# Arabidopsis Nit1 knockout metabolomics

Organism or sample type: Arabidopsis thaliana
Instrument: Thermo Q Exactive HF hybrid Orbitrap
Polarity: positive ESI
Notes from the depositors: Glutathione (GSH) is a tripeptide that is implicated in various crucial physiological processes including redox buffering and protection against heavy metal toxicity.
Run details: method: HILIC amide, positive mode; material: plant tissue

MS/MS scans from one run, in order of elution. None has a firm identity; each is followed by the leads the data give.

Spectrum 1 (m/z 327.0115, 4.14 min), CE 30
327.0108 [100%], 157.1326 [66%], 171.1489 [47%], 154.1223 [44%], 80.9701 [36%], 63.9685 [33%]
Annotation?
The ion is C11H12KO9+. This ion alone may not settle the call. The spectrum may be mixed.

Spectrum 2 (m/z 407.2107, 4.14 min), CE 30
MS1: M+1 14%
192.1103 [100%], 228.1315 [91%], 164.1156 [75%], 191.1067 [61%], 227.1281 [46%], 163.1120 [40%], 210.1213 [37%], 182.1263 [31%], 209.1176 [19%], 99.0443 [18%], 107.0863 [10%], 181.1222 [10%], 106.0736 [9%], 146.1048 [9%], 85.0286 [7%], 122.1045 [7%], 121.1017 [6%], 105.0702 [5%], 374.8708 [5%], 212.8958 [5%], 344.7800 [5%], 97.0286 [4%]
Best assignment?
The ion is C18H32NO9+. What was isolated is the M+1 isotope of that ion.

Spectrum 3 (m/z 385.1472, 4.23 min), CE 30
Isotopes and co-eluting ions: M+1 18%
223.0943 [100%] "C10H16NaO4+", 385.1464 [52%] "precursor", 185.0424 [3%]
Identity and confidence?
Ion C16H26NaO9+, likely [M+Na]+ of C16H26O9; structure open.

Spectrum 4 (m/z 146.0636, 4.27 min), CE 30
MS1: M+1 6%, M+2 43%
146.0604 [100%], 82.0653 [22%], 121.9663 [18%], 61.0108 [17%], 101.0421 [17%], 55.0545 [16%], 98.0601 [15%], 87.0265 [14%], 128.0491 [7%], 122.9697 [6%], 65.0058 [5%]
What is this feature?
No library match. No confident formula. Neutral losses: CH3NO to 101.0421, CH4S to 98.0601. By mass alone: 98.0601 C5H8NO+, 82.0653 C5H8N+, 55.0545 C4H7+.

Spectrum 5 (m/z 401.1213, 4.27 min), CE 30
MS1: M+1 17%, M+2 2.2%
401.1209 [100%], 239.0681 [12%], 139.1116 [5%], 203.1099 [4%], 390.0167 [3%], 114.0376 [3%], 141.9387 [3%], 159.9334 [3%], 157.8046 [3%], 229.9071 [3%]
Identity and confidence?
The ion is C19H22NaO8+. This scan alone may not settle the call.

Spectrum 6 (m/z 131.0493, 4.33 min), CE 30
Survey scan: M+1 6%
103.0543 [100%] "C8H7+ (CO lost)", 131.0493 [26%] "precursor"
Best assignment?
The ion is C9H7O+. This scan alone may not settle the call.
Structure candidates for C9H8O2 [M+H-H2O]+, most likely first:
Cinnamic acid, O=C(O)C=Cc1ccccc1, p=0.22
not listed, p=0.78

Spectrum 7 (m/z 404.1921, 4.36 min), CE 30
151.0755 [100%] "C9H11O2+", 207.1381 [79%] "C13H19O2+", 189.1275 [46%] "C13H17O+", 369.1909 [20%], 147.0805 [15%] "C10H11O+", 131.0857 [14%] "C10H11+", 112.0759 [12%], 85.0285 [11%] "C4H5O2+", 161.0963 [10%] "C11H13O+", 109.0649 [10%] "C7H9O+", 163.1117 [9%] "C11H15O+", 225.1123 [9%] "C12H17O4+", 171.1169 [8%] "C13H15+", 140.0708 [6%], 179.1069 [5%] "C11H15O2+", 99.0442 [5%] "C5H7O2+", 145.0496 [5%] "C6H9O4+", 133.1012 [5%] "C10H13+", 207.0663 [4%] "C11H11O4+", 97.0283 [4%] "C5H5O2+", 123.0804 [4%] "C8H11O+", 189.0946 [4%], 127.0391 [4%], 207.1019 [4%], 69.0336 [3%], 70.0653 [3%], 231.1385 [3%], 133.0647 [3%], 149.0963 [2%], 158.0815 [2%]
Annotation?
Ion C18H30NO9+, likely [M+NH4]+ of C18H26O9; structure open. The spectrum may be mixed.

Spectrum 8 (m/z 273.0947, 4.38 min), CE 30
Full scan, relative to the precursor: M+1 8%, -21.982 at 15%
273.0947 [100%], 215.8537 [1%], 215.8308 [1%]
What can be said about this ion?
The ion is C10H18NaO7+. This ion alone may not settle the call.

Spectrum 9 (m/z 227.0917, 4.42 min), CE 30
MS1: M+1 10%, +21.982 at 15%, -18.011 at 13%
155.0703 [100%] "C8H11O3+ (piece *c1cc(OC)c(O)c(OC)c1)", 181.0497 [93%] "C9H9O4+ (C2H6O lost)", 73.0285 [47%] "C3H5O2+", 227.0912 [38%] "precursor", 140.0470 [35%] "C7H8O3+•", 209.0812 [30%] "C11H13O4+ (H2O lost)", 123.0442 [8%] "C7H7O2+", 95.0494 [6%] "C6H7O+", 173.0810 [6%] "C8H13O4+ (C3H2O lost)", 181.0870 [5%] "C10H13O3+ (CH2O2 lost)", 55.0183 [4%]
Annotation?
Likely COc1cc(C(=O)CCO)cc(OC)c1O (C11H14O5, [M+H]+). Likely class: Organooxygen compounds.
Structure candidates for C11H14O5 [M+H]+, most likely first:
COc1cc(C(=O)CCO)cc(OC)c1O, p=0.73
not listed, p=0.27

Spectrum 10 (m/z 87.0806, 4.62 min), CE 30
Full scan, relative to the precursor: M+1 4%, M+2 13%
69.0700 [100%] "C5H9+ (H2O lost)", 87.0807 [20%] "precursor", 73.3192 [9%], 61.2751 [8%], 61.8206 [7%]
Which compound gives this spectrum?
The ion is C5H11O+. This scan alone may not settle the call.
Structure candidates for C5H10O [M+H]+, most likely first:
Cyclopentanol, OC1CCCC1, p=0.14
2-methyl-3-buten-2-ol, C=CC(C)(C)O, p=0.05
2,3-dimethyloxetane, CC1COC1C, p=0.03
not listed, p=0.78

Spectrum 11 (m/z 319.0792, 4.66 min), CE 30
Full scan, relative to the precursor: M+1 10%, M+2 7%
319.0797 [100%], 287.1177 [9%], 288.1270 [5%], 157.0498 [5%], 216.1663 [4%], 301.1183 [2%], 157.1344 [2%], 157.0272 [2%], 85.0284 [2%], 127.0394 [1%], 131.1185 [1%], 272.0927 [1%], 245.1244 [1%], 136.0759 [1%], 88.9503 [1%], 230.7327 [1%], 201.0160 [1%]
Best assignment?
The ion is C11H20KO8+. This ion alone may not settle the call.

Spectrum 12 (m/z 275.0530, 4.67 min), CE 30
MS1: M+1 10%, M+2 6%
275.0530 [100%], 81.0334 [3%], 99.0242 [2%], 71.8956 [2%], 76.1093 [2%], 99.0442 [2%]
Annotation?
The ion is C9H16KO7+. This ion alone may not settle the call.

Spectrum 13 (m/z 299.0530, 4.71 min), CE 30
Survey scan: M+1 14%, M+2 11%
101.0599 [100%] "C5H9O2+", 299.0536 [83%] "precursor", 102.0633 [77%], 119.0704 [39%] "C5H11O3+", 120.0740 [26%], 59.0494 [9%] "C3H7O+", 83.0495 [6%] "C5H7O+", 282.0610 [5%], 55.0547 [4%] "C4H7+", 57.0340 [4%], 85.0285 [4%], 93.0176 [3%], 121.8739 [3%], 61.9847 [3%], 101.0995 [3%], 291.7275 [3%], 100.9525 [3%]
Best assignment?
Ion C11H16KO7+, likely [M+K]+ of C11H16O7; structure open. Likely class: Organooxygen compounds. This ion alone may not settle the call.

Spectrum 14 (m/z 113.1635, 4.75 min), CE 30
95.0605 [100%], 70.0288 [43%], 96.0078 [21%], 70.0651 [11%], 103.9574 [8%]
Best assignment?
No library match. No confident formula.

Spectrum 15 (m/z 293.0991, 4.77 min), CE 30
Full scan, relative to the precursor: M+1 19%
116.0707 [100%] "C5H10NO2+", 70.0653 [26%] "C4H8N+", 229.1007 [24%] "C10H17N2O2S+ (CH4OS lost)", 114.0373 [19%] "C5H8NS+", 178.0356 [14%] "C6H12NOS2+", 293.0995 [7%] "precursor", 211.0898 [4%], 275.0870 [3%], 130.0322 [2%]
Which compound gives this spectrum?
Ion C11H21N2O3S2+, likely [M+H]+ of C11H20N2O3S2; structure open. Likely class: Carboxylic acids and derivatives.

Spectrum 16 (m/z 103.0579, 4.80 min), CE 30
103.0577 [100%] "precursor", 61.0109 [66%] "C2H5S+ (C3H6 lost)", 60.0811 [37%], 55.0546 [4%] "C4H7+ (CH4S lost)", 58.0654 [4%], 75.0999 [4%], 59.0494 [2%], 74.0965 [2%]
Which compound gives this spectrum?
Tentative composition C5H11S+. This spectrum alone may not be enough to confirm it.
Structure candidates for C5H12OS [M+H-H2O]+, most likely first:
4-methylsulanylbutan-2-ol, CSCCC(C)O, p=0.15
4-(Methylthio)butanol, CSCCCCO, p=0.05
not listed, p=0.80
